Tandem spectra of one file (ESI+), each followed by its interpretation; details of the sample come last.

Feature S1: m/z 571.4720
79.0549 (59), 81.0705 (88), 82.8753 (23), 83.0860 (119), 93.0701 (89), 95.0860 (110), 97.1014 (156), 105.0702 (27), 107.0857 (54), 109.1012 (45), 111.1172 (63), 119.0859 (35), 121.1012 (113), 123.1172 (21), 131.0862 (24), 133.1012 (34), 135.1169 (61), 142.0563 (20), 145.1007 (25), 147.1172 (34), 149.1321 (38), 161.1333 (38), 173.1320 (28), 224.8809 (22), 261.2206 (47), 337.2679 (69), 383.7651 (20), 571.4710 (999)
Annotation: Tentative composition C37H63O4+. Observed at 435 s.
Fragment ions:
79.0549 C6H7+
81.0705 C6H9+
83.0860 C6H11+
93.0701 C7H9+
95.0860 C7H11+
97.1014 C7H13+
105.0702 C8H9+
107.0857 C8H11+
109.1012 C8H13+
111.1172 C8H15+
119.0859 C9H11+
121.1012 C9H13+
123.1172 C9H15+
131.0862 C10H11+
133.1012 C10H13+
135.1169 C10H15+
145.1007 C11H13+
147.1172 C11H15+
149.1321 C11H17+
161.1333 C12H17+
173.1320 C13H17+
261.2206 C18H29O+
571.4710 C37H63O4+ (precursor)

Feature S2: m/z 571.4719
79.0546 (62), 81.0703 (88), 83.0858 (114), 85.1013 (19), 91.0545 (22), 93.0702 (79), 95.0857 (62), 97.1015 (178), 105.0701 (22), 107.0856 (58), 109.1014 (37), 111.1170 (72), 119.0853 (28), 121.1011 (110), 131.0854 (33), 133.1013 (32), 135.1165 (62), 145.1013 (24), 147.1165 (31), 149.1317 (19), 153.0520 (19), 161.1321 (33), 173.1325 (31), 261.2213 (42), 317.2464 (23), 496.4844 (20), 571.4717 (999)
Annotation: Tentative composition C37H63O4+. Observed at 436 s.
Fragment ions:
79.0546 C6H7+
81.0703 C6H9+
83.0858 C6H11+
85.1013 C6H13+
91.0545 C7H7+
93.0702 C7H9+
95.0857 C7H11+
97.1015 C7H13+
105.0701 C8H9+
107.0856 C8H11+
109.1014 C8H13+
111.1170 C8H15+
119.0853 C9H11+
121.1011 C9H13+
131.0854 C10H11+
133.1013 C10H13+
135.1165 C10H15+
145.1013 C11H13+
147.1165 C11H15+
149.1317 C11H17+
161.1321 C12H17+
173.1325 C13H17+
261.2213 C18H29O+
317.2464 C21H33O2+
571.4717 C37H63O4+ (precursor)

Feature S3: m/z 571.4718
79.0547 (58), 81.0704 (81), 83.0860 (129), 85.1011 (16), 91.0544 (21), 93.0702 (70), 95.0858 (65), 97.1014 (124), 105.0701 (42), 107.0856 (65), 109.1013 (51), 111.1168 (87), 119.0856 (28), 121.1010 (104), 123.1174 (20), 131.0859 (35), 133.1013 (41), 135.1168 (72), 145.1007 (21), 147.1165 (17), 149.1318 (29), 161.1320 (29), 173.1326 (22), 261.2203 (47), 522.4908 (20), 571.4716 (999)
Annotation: Tentative composition C37H63O4+. Observed at 437 s.
Fragment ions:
79.0547 C6H7+
81.0704 C6H9+
83.0860 C6H11+
85.1011 C6H13+
91.0544 C7H7+
93.0702 C7H9+
95.0858 C7H11+
97.1014 C7H13+
105.0701 C8H9+
107.0856 C8H11+
109.1013 C8H13+
111.1168 C8H15+
119.0856 C9H11+
121.1010 C9H13+
123.1174 C9H15+
131.0859 C10H11+
133.1013 C10H13+
135.1168 C10H15+
145.1007 C11H13+
147.1165 C11H15+
149.1318 C11H17+
161.1320 C12H17+
173.1326 C13H17+
261.2203 C18H29O+
571.4716 C37H63O4+ (precursor)

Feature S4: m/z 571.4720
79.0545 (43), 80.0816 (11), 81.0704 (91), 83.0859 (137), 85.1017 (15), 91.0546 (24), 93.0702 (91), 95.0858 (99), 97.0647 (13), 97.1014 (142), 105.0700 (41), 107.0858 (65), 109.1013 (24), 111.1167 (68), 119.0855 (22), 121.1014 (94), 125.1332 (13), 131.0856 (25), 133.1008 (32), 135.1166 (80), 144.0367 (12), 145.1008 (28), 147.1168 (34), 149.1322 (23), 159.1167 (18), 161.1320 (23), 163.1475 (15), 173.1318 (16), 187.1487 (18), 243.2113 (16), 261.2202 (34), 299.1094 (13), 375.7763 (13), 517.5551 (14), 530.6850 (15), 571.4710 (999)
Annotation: Tentative composition C37H63O4+. Observed at 438 s.
Fragment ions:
79.0545 C6H7+
81.0704 C6H9+
83.0859 C6H11+
85.1017 C6H13+
91.0546 C7H7+
93.0702 C7H9+
95.0858 C7H11+
97.0647 C6H9O+
97.1014 C7H13+
105.0700 C8H9+
107.0858 C8H11+
109.1013 C8H13+
111.1167 C8H15+
119.0855 C9H11+
121.1014 C9H13+
125.1332 C9H17+
131.0856 C10H11+
133.1008 C10H13+
135.1166 C10H15+
145.1008 C11H13+
147.1168 C11H15+
149.1322 C11H17+
159.1167 C12H15+
161.1320 C12H17+
163.1475 C12H19+
173.1318 C13H17+
187.1487 C14H19+
243.2113 C18H27+
571.4710 C37H63O4+ (precursor)

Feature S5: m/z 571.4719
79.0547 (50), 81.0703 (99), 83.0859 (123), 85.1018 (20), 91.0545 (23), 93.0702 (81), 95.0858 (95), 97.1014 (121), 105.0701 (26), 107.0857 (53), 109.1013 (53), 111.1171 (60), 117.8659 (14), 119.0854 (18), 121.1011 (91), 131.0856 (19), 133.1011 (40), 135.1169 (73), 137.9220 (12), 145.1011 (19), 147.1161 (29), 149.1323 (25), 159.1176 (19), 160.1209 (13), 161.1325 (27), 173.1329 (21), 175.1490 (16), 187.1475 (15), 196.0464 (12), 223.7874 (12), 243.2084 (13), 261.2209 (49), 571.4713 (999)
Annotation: Tentative composition C37H63O4+. Observed at 439 s.
Fragment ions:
79.0547 C6H7+
81.0703 C6H9+
83.0859 C6H11+
85.1018 C6H13+
91.0545 C7H7+
93.0702 C7H9+
95.0858 C7H11+
97.1014 C7H13+
105.0701 C8H9+
107.0857 C8H11+
109.1013 C8H13+
111.1171 C8H15+
119.0854 C9H11+
121.1011 C9H13+
131.0856 C10H11+
133.1011 C10H13+
135.1169 C10H15+
145.1011 C11H13+
147.1161 C11H15+
149.1323 C11H17+
159.1176 C12H15+
161.1325 C12H17+
173.1329 C13H17+
175.1490 C13H19+
187.1475 C14H19+
261.2209 C18H29O+
571.4713 C37H63O4+ (precursor)

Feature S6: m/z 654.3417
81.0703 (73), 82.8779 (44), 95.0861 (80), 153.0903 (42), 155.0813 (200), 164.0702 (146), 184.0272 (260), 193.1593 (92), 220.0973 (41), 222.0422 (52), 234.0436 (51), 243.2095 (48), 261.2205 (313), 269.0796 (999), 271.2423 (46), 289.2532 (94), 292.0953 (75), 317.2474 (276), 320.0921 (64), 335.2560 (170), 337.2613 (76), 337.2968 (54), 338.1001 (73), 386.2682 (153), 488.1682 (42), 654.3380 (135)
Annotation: Low-mass fragments fit 95.0861 C7H11+, 81.0703 C6H9+. Observed at 439 s.

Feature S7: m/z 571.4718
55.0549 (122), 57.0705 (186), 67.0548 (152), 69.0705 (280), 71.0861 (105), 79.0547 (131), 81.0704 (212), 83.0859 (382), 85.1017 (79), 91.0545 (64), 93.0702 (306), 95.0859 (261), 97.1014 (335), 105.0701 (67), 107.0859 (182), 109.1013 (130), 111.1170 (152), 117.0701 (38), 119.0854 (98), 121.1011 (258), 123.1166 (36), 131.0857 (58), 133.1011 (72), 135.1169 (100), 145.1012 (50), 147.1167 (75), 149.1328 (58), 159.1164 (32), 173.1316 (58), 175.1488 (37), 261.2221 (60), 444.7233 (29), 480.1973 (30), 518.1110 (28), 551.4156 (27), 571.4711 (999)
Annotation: Tentative composition C37H63O4+. Observed at 441 s.
Fragment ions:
55.0549 C4H7+
57.0705 C4H9+
67.0548 C5H7+
69.0705 C5H9+
71.0861 C5H11+
79.0547 C6H7+
81.0704 C6H9+
83.0859 C6H11+
85.1017 C6H13+
91.0545 C7H7+
93.0702 C7H9+
95.0859 C7H11+
97.1014 C7H13+
105.0701 C8H9+
107.0859 C8H11+
109.1013 C8H13+
111.1170 C8H15+
117.0701 C9H9+
119.0854 C9H11+
121.1011 C9H13+
123.1166 C9H15+
131.0857 C10H11+
133.1011 C10H13+
135.1169 C10H15+
145.1012 C11H13+
147.1167 C11H15+
149.1328 C11H17+
159.1164 C12H15+
175.1488 C13H19+
261.2221 C18H29O+
571.4711 C37H63O4+ (precursor)

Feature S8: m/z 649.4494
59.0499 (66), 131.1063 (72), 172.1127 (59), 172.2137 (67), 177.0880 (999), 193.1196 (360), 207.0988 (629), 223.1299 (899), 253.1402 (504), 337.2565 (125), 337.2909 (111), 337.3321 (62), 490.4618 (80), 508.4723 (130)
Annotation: Low-mass fragments fit 172.1127 C12H14N+, 59.0499 C3H7O+. Observed at 441 s.

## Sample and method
Organism: Cola nitida
Mass spectrometer: Orbitrap Fusion
Setting: botanical garden, adult live plants
Material: stem
Project: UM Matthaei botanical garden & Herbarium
